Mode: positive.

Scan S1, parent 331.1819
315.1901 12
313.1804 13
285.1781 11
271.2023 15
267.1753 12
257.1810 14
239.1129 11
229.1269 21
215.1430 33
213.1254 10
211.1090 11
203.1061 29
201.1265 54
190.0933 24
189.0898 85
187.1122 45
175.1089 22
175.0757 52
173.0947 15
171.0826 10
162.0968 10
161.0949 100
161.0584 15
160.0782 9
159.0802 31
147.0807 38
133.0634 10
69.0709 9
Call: Likely calcium adduct ion: CaC15H31O5+. RT = 633 s

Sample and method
Organism: Eremophila subfloccosa
MS platform: micrOTOF-Q II
Setting: widespread
Phylogenetic clade: h14
Material: leaf extract
Title: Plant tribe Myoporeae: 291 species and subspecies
